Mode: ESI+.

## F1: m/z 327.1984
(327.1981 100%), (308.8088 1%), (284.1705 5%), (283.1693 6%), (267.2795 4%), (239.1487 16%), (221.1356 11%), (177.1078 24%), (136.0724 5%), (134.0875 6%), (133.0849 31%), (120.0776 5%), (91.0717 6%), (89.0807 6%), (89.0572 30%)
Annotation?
Composition C14H31O8+; not identified further. A better scan would help confirm this. Retention 136 s.

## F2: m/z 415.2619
(413.2820 12%), (399.2375 29%), (398.2341 100%) C17H36NO9+ (loss of NH3), (397.1657 4%), (380.2282 23%) C17H34NO8+ (loss of H2O + NH3), (371.2433 16%), (370.2458 10%) C16H36NO8+ (loss of CH3NO), (369.2157 9%) C16H33O9+ (loss of CH6N2), (369.1302 12%), (368.2411 10%), (350.2106 7%), (336.1979 16%) C15H30NO7+ (loss of C2H9NO2), (327.2063 18%), (326.2142 8%) C14H32NO7+ (loss of C3H7NO2), (263.1640 13%), (262.1656 18%), (249.1527 6%), (222.1525 7%), (219.1288 6%), (218.1380 11%) C10H20NO4+, (204.1187 8%), (176.1055 13%) C11H14NO+, (165.1008 9%) C9H13N2O+, (160.0967 11%) C7H14NO3+
What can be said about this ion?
Tentative composition C17H39N2O9+. Another ion of the same compound would help confirm this. Retention 140 s.

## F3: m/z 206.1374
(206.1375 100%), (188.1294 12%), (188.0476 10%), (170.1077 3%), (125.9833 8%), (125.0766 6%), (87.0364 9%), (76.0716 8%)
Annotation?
[M+H]+ of C9H19NO4; best candidate, uncertain: Dexpanthenol, CC(C)(CO)C(O)C(=O)NCCCO. Retention 144 s.

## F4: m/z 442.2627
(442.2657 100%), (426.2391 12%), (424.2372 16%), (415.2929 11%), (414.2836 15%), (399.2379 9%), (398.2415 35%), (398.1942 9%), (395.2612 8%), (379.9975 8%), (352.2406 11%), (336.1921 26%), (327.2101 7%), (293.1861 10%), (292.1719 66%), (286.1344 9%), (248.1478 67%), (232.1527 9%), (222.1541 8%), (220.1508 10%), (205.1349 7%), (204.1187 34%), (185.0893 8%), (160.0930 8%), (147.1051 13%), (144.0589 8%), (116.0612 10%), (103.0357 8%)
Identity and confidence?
Tentative composition C19H40NO10+. A better scan would help confirm this. Retention 148 s.

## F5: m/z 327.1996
(327.1998 100%) precursor, (311.1768 4%), (309.1781 3%), (308.1248 3%), (283.1779 6%) C12H27O7+ (loss of C2H4O), (267.2616 2%), (265.1621 3%) C12H25O6+ from *CCOCCOCCOCCOCCOCCO, (259.8430 4%), (234.0951 3%), (222.1372 4%), (221.1375 5%) C10H21O5+ from *CCOCCOCCOCCOCCO, (178.1170 6%), (177.1111 15%) C8H17O4+ from *CCOCCOCCOCCO, (136.1042 4%), (133.0840 19%) C6H13O3+ from *CCOCCOCCO, (121.0643 4%) C8H9O+, (108.0751 4%), (99.0413 4%), (89.0780 4%), (89.0577 9%) C4H9O2+ from *CCOCCO, (84.0763 5%)
What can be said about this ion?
Likely heptaethylene glycol, OCCOCCOCCOCCOCCOCCOCCO (C14H30O8, [M+H]+). Class: Organooxygen compounds. Retention 135 s.
Candidates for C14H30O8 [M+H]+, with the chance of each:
  heptaethylene glycol, OCCOCCOCCOCCOCCOCCOCCO: 84%
  not listed: 16%

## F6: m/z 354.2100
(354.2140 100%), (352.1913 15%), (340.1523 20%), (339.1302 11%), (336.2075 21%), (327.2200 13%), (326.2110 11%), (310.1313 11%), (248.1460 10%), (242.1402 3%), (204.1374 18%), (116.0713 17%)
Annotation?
Composition C15H32NO8+; not identified further. A better scan would help confirm this. Retention 136 s.

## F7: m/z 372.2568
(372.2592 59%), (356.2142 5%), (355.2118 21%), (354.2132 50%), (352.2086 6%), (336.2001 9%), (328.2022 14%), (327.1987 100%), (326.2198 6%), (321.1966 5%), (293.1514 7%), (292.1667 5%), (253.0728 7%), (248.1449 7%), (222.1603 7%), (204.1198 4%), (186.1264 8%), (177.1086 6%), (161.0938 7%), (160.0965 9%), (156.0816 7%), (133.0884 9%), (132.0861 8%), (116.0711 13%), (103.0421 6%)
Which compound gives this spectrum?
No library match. Formula: undetermined. Mass differences fit C2H7N to 327.1987. Fragments with one fitting formula: 116.0711 C5H10NO2+. Retention 133 s.

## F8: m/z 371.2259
(371.2262 100%) precursor, (368.9941 3%), (357.1350 3%), (355.2071 9%), (327.2535 4%), (327.2094 9%), (325.0404 5%), (310.2013 3%), (301.1539 3%), (294.1678 4%), (287.0485 3%), (283.1706 7%), (265.1668 6%) C12H25O6+ from *CCOCCOCCOCCOCCOCCO, (239.1496 9%) C10H23O6+ from *OCCOCCOCCOCCOCCO, (239.0907 2%), (226.8600 4%), (221.1428 9%), (206.1349 6%), (206.0777 2%), (195.1156 6%) C15H15+, (178.1198 13%), (177.1122 21%) C8H17O4+ from *CCOCCOCCOCCO, (134.0390 2%), (133.0846 51%) C6H13O3+ from *CCOCCOCCO, (131.0828 4%), (110.0700 7%), (89.0587 56%) C4H9O2+ from *CCOCCO
Best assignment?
Likely Octaethylene glycol, OCCOCCOCCOCCOCCOCCOCCOCCO (C16H34O9, [M+H]+). Retention 145 s.
Candidates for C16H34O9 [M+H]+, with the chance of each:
  Octaethylene glycol, OCCOCCOCCOCCOCCOCCOCCOCCO: 83%
  not listed: 17%

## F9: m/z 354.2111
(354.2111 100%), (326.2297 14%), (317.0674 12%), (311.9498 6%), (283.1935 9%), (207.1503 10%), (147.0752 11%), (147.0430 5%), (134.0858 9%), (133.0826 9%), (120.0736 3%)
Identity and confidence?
Tentative composition C15H32NO8+. A better scan would help confirm this. Retention 142 s.

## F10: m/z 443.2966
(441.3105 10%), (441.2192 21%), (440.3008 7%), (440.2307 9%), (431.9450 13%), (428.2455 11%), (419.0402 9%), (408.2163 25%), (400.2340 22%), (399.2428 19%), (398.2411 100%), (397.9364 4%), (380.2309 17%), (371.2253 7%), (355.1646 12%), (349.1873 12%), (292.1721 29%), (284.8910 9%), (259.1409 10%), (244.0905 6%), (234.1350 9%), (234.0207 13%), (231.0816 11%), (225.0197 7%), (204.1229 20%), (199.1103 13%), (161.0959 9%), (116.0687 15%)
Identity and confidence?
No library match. Formula: undetermined. Mass differences fit C2H7N to 398.2411. Fragments with one fitting formula: 116.0687 C5H10NO2+. Retention 145 s.

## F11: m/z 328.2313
(328.2313 100%) precursor, (312.1910 4%), (311.1334 15%), (310.1831 4%), (310.1569 4%), (297.1523 4%), (287.0447 4%), (285.2715 5%), (284.1781 14%), (283.1726 74%) C12H27O7+ (loss of C2H7N), (265.1241 6%), (251.1458 3%) C11H23O6+ (loss of C3H11NO), (226.8840 5%), (205.0080 6%), (186.1266 4%), (181.0905 3%), (177.1117 12%) C8H17O4+, (143.0691 3%) C7H11O3+, (133.0820 5%), (128.0334 3%), (116.0692 4%), (89.0624 3%)
Best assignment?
[M+NH4]+ of C14H30O7; best candidate, uncertain: CCOCCOCCOCCOCCOCCOCCO. Class: Organooxygen compounds. A better scan would help confirm this. Retention 130 s.
Candidates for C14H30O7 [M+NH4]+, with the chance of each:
  CCOCCOCCOCCOCCOCCOCCO: 56%
  not listed: 44%

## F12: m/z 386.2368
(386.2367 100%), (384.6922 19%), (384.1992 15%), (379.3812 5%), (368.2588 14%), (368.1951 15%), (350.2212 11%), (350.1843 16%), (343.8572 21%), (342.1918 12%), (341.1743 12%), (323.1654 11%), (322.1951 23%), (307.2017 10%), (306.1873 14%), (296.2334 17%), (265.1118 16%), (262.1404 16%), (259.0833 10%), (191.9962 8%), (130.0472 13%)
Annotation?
Tentative composition C20H33N3NaO3+. A better scan would help confirm this. Retention 137 s.

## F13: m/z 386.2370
(386.2372 100%) precursor, (384.2259 11%), (368.2291 16%) C20H31N3NaO2+ (loss of H2O), (367.2563 12%), (365.1364 10%), (351.2146 7%), (350.2215 22%), (343.1820 9%), (342.1851 9%), (341.1800 90%) C18H26N2NaO3+ (loss of C2H7N), (341.0479 7%), (310.0448 11%), (307.1853 5%), (283.1802 13%), (272.1694 9%), (259.1602 14%), (241.1000 8%), (237.1242 7%), (207.1232 7%), (189.1198 6%), (177.1067 11%), (175.0890 8%), (174.1074 8%), (147.0804 9%) C10H11O+, (134.0883 6%), (133.0825 29%), (117.0727 14%)
What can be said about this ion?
Tentative composition C20H33N3NaO3+. A better scan would help confirm this. Retention 141 s.

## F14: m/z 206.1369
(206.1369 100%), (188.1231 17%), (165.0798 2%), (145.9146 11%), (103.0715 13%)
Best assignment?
Composition C9H20NO4+; not identified further. A better scan would help confirm this. Retention 142 s.

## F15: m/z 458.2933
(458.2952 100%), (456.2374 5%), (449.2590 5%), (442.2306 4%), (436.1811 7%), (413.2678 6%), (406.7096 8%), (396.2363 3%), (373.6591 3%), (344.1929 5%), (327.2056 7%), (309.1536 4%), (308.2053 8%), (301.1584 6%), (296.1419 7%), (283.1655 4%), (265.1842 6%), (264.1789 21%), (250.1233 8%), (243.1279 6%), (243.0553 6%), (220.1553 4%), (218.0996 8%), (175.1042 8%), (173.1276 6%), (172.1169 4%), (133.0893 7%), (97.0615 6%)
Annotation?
Tentative composition C20H44NO10+. A better scan would help confirm this. Retention 136 s.

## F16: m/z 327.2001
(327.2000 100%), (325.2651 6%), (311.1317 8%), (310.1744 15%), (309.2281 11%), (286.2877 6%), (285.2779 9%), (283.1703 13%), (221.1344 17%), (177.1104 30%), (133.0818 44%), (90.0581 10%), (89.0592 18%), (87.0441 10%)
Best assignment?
Composition C14H31O8+; not identified further. Retention 133 s.

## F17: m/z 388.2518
(388.2536 33%) precursor, (372.2299 16%), (371.2256 100%) C16H35O9+ (loss of NH3), (177.1118 9%) C8H17O4+ from *CCOCCOCCOCCO, (133.0837 16%), (89.0564 5%)
What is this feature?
Likely Octaethylene glycol, OCCOCCOCCOCCOCCOCCOCCOCCO (C16H34O9, [M+NH4]+). Retention 146 s.
Candidates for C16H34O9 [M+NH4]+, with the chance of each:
  Octaethylene glycol, OCCOCCOCCOCCOCCOCCOCCOCCO: 89%
  not listed: 11%

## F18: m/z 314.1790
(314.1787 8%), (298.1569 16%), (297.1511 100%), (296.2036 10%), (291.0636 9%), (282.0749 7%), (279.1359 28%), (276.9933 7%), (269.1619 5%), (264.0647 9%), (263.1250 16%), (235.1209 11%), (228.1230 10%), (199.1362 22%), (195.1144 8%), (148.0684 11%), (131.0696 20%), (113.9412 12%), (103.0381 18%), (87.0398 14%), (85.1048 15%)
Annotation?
Composition C12H28NO8+; not identified further. A better scan would help confirm this. Much of the strong signal is not assigned to this ion. Retention 127 s.

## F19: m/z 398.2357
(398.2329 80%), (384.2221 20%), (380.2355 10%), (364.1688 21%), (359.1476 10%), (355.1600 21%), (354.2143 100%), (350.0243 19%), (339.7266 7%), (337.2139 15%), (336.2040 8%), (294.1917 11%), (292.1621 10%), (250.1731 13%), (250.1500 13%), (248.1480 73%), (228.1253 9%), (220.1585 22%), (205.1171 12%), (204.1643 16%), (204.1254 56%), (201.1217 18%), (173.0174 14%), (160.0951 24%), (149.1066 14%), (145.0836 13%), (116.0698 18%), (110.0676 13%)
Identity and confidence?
Tentative composition C17H36NO9+. A better scan would help confirm this. Retention 141 s.

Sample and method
Organism or sample type: Homo sapiens
MS platform: maXis
Preparation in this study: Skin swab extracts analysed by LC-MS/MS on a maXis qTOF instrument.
Material: skin swab extract
Title: skin swabs
MassIVE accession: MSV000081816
